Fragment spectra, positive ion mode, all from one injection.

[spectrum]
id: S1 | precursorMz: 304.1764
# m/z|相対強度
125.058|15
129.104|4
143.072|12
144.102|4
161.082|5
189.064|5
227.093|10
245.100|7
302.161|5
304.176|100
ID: The ion is C14H26NO6+. This scan alone may not settle the call. RT 2.7 min.

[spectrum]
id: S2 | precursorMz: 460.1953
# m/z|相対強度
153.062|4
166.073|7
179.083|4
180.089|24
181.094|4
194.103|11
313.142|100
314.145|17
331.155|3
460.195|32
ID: [M+H]+ of C20H25N7O6; best candidate, uncertain: 5-methyltetrahydrofolic acid, CN1c2c(nc(N)[nH]c2=O)NCC1CNc1ccc(C(=O)NC(CCC(=O)O)C(=O)O)cc1. Likely class: Pteridines and derivatives. RT 2.7 min.
Chance of each structure for C20H25N7O6 [M+H]+: 5-methyltetrahydrofolic acid, CN1c2c(nc(N)[nH]c2=O)NCC1CNc1ccc(C(=O)NC(CCC(=O)O)C(=O)O)cc1 69%; other 31%
Fragment ions: 166.073: C6H8N5O+; 180.089: C7H10N5O+; 460.195: C20H26N7O6+ (precursor)

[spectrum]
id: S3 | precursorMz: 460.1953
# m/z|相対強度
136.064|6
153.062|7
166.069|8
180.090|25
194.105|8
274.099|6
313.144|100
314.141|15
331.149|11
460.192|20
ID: [M+H]+ of C20H25N7O6; best candidate, uncertain: 5-methyltetrahydrofolic acid, CN1c2c(nc(N)[nH]c2=O)NCC1CNc1ccc(C(=O)NC(CCC(=O)O)C(=O)O)cc1. Likely class: Pteridines and derivatives. RT 2.8 min.
Chance of each structure for C20H25N7O6 [M+H]+: 5-methyltetrahydrofolic acid, CN1c2c(nc(N)[nH]c2=O)NCC1CNc1ccc(C(=O)NC(CCC(=O)O)C(=O)O)cc1 63%; other 37%
Fragment ions: 180.090: C7H10N5O+; 194.105: C8H12N5O+; 274.099: C17H12N3O+; 331.149: C12H21N5O6+•; 460.192: C20H26N7O6+ (precursor)

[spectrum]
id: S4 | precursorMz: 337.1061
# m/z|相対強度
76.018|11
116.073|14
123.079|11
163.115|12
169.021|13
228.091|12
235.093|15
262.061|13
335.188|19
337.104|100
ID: Best ion formula, uncertain: C18H18NaO5+. This ion alone may not settle the call. RT 2.8 min.

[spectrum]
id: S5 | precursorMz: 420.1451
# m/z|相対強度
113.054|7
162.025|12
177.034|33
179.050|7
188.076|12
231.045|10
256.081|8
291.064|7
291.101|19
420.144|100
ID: Neutral losses: C5H7NO3 to 291.101. RT 2.8 min.

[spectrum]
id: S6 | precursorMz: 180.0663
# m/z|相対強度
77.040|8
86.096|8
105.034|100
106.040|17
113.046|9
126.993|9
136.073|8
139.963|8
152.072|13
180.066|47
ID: The ion is C9H10NO3+. This scan alone may not settle the call. RT 2.8 min.
Chance of each structure for C9H9NO3 [M+H]+: Hippuric acid, O=C(O)CNC(=O)c1ccccc1 14%; other 86%
Fragment ions: 77.040: C6H5+; 105.034: C7H5O+ (loss of C2H5NO2); 152.072: C8H10NO2+ (loss of CO); 180.066: C9H10NO3+ (precursor)

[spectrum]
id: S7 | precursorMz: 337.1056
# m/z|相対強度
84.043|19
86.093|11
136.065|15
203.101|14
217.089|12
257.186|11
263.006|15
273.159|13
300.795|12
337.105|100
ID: The ion is C18H18NaO5+. This ion alone may not settle the call. Much of the strong signal is not assigned to this ion. RT 2.8 min.

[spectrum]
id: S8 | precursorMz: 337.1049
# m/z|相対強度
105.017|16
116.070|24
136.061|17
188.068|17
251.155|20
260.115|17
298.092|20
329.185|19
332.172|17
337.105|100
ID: The ion is C18H18NaO5+. This ion alone may not settle the call. Much of the strong signal is not assigned to this ion. RT 2.8 min.

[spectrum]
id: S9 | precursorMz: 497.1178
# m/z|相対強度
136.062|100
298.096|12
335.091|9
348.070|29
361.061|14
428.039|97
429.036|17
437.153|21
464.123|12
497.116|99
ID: C18H22N6O9P+; most likely C18H21N6O9P as [M+H]+. No structure assigned. Likely class: Purine nucleotides. RT 2.9 min.
Chance of each structure for C18H21N6O9P [M+H]+: 2-Amino-3-hydroxy-4-methylbenzoyl-AMP, Cc1ccc(C(=O)OP(=O)(O)OCC2OC(n3cnc4c(N)ncnc43)C(O)C2O)c(N)c1O 47%; Cc1ncc(COP(=O)(O)OC2C(CO)OC(n3cnc4c(N)ncnc43)C2O)c(C=O)c1O 8%; other 45%
Fragment ions: 348.070: C10H15N5O7P+; 497.116: C18H22N6O9P+ (precursor)

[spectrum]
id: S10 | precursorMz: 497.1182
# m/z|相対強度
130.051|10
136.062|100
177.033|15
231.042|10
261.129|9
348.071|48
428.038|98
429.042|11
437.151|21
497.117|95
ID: Best ion formula, uncertain: C18H22N6O9P+. This scan alone may not settle the call. RT 2.9 min.
Chance of each structure for C18H21N6O9P [M+H]+: 2-Amino-3-hydroxy-4-methylbenzoyl-AMP, Cc1ccc(C(=O)OP(=O)(O)OCC2OC(n3cnc4c(N)ncnc43)C(O)C2O)c(N)c1O 27%; Cc1ncc(COP(=O)(O)OC2C(CO)OC(n3cnc4c(N)ncnc43)C2O)c(C=O)c1O 4%; other 69%
Fragment ions: 130.051: C5H8NO3+; 497.117: C18H22N6O9P+ (precursor)

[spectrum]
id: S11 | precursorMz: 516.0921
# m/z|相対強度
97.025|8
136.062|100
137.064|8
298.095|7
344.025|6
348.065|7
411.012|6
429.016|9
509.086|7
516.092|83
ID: Best ion formula, uncertain: C14H24N5O12P2+. Likely class: Purine nucleotides. RT 2.9 min.
Chance of each structure for C14H23N5O12P2 [M+H]+: COC(CO)COP(=O)(O)OP(=O)(O)OCC1OC(n2cnc3c(N)ncnc32)C(O)C1O 38%; CC(O)C(O)COP(=O)(O)OP(=O)(O)OCC1OC(n2cnc3c(N)ncnc32)C(O)C1O 19%; other 43%
Fragment ions: 136.062: C5H6N5+; 411.012: C10H13N4O10P2+; 516.092: C14H24N5O12P2+ (precursor)

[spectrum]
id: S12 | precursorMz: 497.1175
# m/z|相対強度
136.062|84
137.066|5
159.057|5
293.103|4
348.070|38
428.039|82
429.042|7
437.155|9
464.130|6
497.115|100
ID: Best ion formula, uncertain: C18H22N6O9P+. This scan alone may not settle the call. RT 2.9 min.
Chance of each structure for C18H21N6O9P [M+H]+: 2-Amino-3-hydroxy-4-methylbenzoyl-AMP, Cc1ccc(C(=O)OP(=O)(O)OCC2OC(n3cnc4c(N)ncnc43)C(O)C2O)c(N)c1O 27%; Cc1ncc(COP(=O)(O)OC2C(CO)OC(n3cnc4c(N)ncnc43)C2O)c(C=O)c1O 4%; other 69%

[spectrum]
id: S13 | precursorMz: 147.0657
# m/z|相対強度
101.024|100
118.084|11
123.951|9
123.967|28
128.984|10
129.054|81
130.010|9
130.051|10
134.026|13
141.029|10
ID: [M+H]+ of C6H10O4; best candidate, uncertain: 4-Ethoxy-4-oxobutanoic acid, CCOC(=O)CCC(=O)O. RT 2.9 min.
Chance of each structure for C6H10O4 [M+H]+: 4-Ethoxy-4-oxobutanoic acid, CCOC(=O)CCC(=O)O 66%; other 34%
Fragment ions: 101.024: C4H5O3+ (loss of C2H6O); 129.054: C6H9O3+ (loss of H2O)

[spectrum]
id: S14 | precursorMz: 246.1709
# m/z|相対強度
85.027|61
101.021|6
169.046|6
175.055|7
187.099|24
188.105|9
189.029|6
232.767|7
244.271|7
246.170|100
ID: The ion is C12H24NO4+. This scan alone may not settle the call. RT 2.9 min.

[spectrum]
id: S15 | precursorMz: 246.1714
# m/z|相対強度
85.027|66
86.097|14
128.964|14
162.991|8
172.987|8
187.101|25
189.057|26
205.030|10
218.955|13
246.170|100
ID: Best ion formula, uncertain: C12H24NO4+. RT 3.0 min.

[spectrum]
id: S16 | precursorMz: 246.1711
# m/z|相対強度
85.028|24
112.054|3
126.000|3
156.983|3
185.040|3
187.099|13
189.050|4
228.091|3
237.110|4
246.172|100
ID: The ion is C12H24NO4+. RT 3.0 min.

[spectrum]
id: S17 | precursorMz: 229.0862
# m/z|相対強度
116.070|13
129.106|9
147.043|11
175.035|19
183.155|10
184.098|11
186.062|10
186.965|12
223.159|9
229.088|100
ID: Best ion formula, uncertain: C14H13O3+. This scan alone may not settle the call. RT 3.0 min.

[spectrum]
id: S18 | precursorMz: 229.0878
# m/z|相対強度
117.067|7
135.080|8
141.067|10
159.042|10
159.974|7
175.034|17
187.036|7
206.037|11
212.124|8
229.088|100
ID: Best ion formula, uncertain: C14H13O3+. This scan alone may not settle the call. RT 3.0 min.

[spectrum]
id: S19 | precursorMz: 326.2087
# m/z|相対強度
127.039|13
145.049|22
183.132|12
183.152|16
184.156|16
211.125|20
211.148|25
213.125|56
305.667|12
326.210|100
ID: Best ion formula, uncertain: C16H28N3O4+. RT 3.0 min.

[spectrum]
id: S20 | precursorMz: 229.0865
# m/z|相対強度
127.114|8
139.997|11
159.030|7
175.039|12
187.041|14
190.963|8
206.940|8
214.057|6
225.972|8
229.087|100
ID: Best ion formula, uncertain: C14H13O3+. RT 3.0 min.

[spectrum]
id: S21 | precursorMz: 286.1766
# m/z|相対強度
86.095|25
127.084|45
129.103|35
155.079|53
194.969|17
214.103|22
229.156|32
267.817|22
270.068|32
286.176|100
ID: Best ion formula, uncertain: C13H24N3O4+. RT 3.1 min.

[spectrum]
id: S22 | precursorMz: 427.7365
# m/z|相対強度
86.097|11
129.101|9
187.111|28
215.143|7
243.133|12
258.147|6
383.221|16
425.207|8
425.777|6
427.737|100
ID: Low-mass fragments fit 86.097 C5H12N+. Commonly read as 86.097 (leucine or isoleucine immonium), though other structures fit. RT 3.1 min.

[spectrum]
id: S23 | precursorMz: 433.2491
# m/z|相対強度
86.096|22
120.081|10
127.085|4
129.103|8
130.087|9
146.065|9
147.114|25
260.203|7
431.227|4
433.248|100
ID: Low-mass fragments fit 129.103 C6H13N2O+, 120.081 C8H10N+, 86.096 C5H12N+. Commonly read as 120.081 (phenylalanine immonium), 86.096 (leucine or isoleucine immonium), though other structures fit. RT 3.5 min.

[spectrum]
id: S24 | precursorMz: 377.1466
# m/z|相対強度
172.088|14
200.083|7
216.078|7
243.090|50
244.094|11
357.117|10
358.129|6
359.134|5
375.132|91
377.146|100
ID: [M+H]+ of C17H20N4O6; best candidate, uncertain: Riboflavin, Cc1cc2nc3c(=O)[nH]c(=O)nc-3n(CC(O)C(O)C(O)CO)c2cc1C. RT 3.6 min.

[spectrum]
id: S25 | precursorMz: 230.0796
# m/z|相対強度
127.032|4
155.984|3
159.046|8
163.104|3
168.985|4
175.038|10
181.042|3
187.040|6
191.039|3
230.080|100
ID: Best ion formula, uncertain: C11H13NNaO3+. This ion alone may not settle the call. RT 3.8 min.

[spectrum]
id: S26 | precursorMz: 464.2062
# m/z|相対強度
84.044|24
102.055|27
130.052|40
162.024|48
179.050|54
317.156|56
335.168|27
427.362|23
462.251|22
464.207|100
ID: Likely 4-hydroxynonenal glutathione, CCCCCC(O)C(CC=O)SCC(NC(=O)CCC(N)C(=O)O)C(=O)NCC(=O)O or a close isomer (C19H33N3O8S, [M+H]+). Likely class: Carboxylic acids and derivatives. This scan alone may not settle the call. RT 3.8 min.
Chance of each structure for C19H33N3O8S [M+H]+: GSHNA, CCCCCC1OC(O)CC1SCC(NC(=O)CCC(N)C(=O)O)C(=O)NCC(=O)O 29%; 4-hydroxynonenal glutathione, CCCCCC(O)C(CC=O)SCC(NC(=O)CCC(N)C(=O)O)C(=O)NCC(=O)O 19%; other 52%
Fragment ions: 84.044: C4H6NO+; 102.055: C4H8NO2+; 130.052: C8H6N2+•; 162.024: C8H6N2S+•; 317.156: C14H25N2O4S+; 464.207: C19H34N3O8S+ (precursor)

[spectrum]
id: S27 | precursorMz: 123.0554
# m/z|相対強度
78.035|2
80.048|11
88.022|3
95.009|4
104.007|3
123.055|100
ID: Best ion formula, uncertain: C6H7N2O+. This scan alone may not settle the call. RT 3.9 min.

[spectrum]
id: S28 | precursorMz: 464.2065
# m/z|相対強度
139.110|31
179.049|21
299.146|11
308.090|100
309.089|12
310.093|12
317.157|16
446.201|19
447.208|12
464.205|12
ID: Likely 4-hydroxynonenal glutathione, CCCCCC(O)C(CC=O)SCC(NC(=O)CCC(N)C(=O)O)C(=O)NCC(=O)O or a close isomer (C19H33N3O8S, [M+H]+). Likely class: Carboxylic acids and derivatives. RT 3.9 min.
Chance of each structure for C19H33N3O8S [M+H]+: GSHNA, CCCCCC1OC(O)CC1SCC(NC(=O)CCC(N)C(=O)O)C(=O)NCC(=O)O 30%; 4-hydroxynonenal glutathione, CCCCCC(O)C(CC=O)SCC(NC(=O)CCC(N)C(=O)O)C(=O)NCC(=O)O 24%; other 46%
Fragment ions: 308.090: C10H18N3O6S+; 447.208: C19H33N3O7S+•; 464.205: C19H34N3O8S+ (precursor)

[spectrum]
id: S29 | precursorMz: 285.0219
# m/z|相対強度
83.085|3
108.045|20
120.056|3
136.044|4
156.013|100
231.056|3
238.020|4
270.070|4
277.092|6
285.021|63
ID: The ion is C10H10ClN4O2S+. RT 3.9 min.

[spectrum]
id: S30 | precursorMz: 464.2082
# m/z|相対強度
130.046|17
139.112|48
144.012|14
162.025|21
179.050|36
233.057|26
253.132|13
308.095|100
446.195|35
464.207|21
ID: Tentatively 4-hydroxynonenal glutathione, CCCCCC(O)C(CC=O)SCC(NC(=O)CCC(N)C(=O)O)C(=O)NCC(=O)O or a related isomer (C19H33N3O8S, [M+H]+). This scan alone may not settle the call. RT 3.9 min.
Chance of each structure for C19H33N3O8S [M+H]+: 4-hydroxynonenal glutathione, CCCCCC(O)C(CC=O)SCC(NC(=O)CCC(N)C(=O)O)C(=O)NCC(=O)O 28%; GSHNA, CCCCCC1OC(O)CC1SCC(NC(=O)CCC(N)C(=O)O)C(=O)NCC(=O)O 24%; CCCCCC(O)CC=C(O)NC(CCC(=O)NC(CS)C(=O)NCC(=O)O)C(=O)O 3%; other 45%
Fragment ions: 139.112: C9H15O+; 144.012: C5H6NO2S+; 162.025: C8H6N2S+•; 233.057: C11H9N2O4+; 253.132: C13H19NO4+•; 446.195: C19H32N3O7S+ (loss of H2O); 464.207: C19H34N3O8S+ (precursor)

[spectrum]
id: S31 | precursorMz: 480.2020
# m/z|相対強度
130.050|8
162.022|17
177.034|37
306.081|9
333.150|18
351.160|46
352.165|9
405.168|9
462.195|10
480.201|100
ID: Candidate ion formulas, none certain: C19H34N3O9S+ (96% of fragment height). Neutral losses: H2O to 462.195, C5H7NO3 to 351.160. Low-mass fragments fit 130.050 C5H8NO3+. RT 3.9 min.

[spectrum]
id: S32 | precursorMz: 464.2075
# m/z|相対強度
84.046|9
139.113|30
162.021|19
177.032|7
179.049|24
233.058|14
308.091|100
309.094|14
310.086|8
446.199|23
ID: Likely 4-hydroxynonenal glutathione, CCCCCC(O)C(CC=O)SCC(NC(=O)CCC(N)C(=O)O)C(=O)NCC(=O)O or a close isomer (C19H33N3O8S, [M+H]+). Likely class: Carboxylic acids and derivatives. RT 4.0 min.
Chance of each structure for C19H33N3O8S [M+H]+: GSHNA, CCCCCC1OC(O)CC1SCC(NC(=O)CCC(N)C(=O)O)C(=O)NCC(=O)O 30%; 4-hydroxynonenal glutathione, CCCCCC(O)C(CC=O)SCC(NC(=O)CCC(N)C(=O)O)C(=O)NCC(=O)O 24%; other 46%
Fragment ions: 84.046: C4H6NO+; 139.113: C9H15O+; 233.058: C8H13N2O4S+; 308.091: C10H18N3O6S+; 446.199: C19H32N3O7S+ (loss of H2O)

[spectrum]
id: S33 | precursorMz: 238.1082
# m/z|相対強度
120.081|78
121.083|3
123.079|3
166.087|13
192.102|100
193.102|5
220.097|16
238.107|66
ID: [M+H]+ of C12H15NO4; best candidate, uncertain: N-lactoyl-phenylalanine, CC(O)C(=O)NC(Cc1ccccc1)C(=O)O. Likely class: Carboxylic acids and derivatives. RT 4.0 min.
Chance of each structure for C12H15NO4 [M+H]+: N-lactoyl-phenylalanine, CC(O)C(=O)NC(Cc1ccccc1)C(=O)O 61%; 3-hydroxypropionyl phenylalanine, O=C(CCO)NC(Cc1ccccc1)C(=O)O 7%; other 32%
Fragment ions: 120.081: C8H10N+; 166.087: C9H12NO2+ (loss of C3H4O2); 192.102: C11H14NO2+ (loss of CH2O2); 220.097: C12H14NO3+ (loss of H2O); 238.107: C12H16NO4+ (precursor)

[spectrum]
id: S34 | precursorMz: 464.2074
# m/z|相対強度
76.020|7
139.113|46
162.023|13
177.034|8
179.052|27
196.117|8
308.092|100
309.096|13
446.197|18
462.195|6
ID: Likely 4-hydroxynonenal glutathione, CCCCCC(O)C(CC=O)SCC(NC(=O)CCC(N)C(=O)O)C(=O)NCC(=O)O or a close isomer (C19H33N3O8S, [M+H]+). Likely class: Carboxylic acids and derivatives. RT 4.0 min.
Chance of each structure for C19H33N3O8S [M+H]+: GSHNA, CCCCCC1OC(O)CC1SCC(NC(=O)CCC(N)C(=O)O)C(=O)NCC(=O)O 30%; 4-hydroxynonenal glutathione, CCCCCC(O)C(CC=O)SCC(NC(=O)CCC(N)C(=O)O)C(=O)NCC(=O)O 24%; other 46%
Fragment ions: 139.113: C9H15O+; 162.023: C5H8NO3S+; 308.092: C10H18N3O6S+; 446.197: C19H32N3O7S+ (loss of H2O)

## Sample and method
Source: Mus musculus
Instrument: maXis
Study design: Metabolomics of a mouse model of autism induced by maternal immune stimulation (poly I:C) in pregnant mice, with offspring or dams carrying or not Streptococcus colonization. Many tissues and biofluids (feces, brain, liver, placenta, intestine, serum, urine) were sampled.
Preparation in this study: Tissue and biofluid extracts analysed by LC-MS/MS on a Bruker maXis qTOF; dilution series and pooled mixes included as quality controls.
This injection: material: liver
Data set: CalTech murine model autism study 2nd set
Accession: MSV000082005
